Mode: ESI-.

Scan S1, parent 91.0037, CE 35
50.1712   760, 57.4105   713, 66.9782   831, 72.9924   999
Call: Tentative composition C2H3O4-. This scan alone may not settle the call. Some main peaks are unassigned, so the spectrum may be mixed. RT = 133 s

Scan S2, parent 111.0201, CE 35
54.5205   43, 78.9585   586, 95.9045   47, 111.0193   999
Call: Tentative composition C4H3N2O2-. This scan alone may not settle the call. RT = 134 s

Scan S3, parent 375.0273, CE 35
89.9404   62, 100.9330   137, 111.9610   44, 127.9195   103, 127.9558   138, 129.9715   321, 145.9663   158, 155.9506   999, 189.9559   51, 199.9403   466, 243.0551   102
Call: Likely inorganic or metal-containing ion. Confidence 0.80. RT = 133 s

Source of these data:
Species: Homo sapiens
Mass spectrometer: Thermo Fusion Tribrid Orbitrap
Run details: material: colon biopsy; clinical group: ulcerative colitis; treatment: before FMT-AID; chromatography: Reversed phase; ACQUITY UPLC CSH C18 (100 x 1 mm, 1.7 um); factor: Pre-FMT; sample source: Biopsy
Study: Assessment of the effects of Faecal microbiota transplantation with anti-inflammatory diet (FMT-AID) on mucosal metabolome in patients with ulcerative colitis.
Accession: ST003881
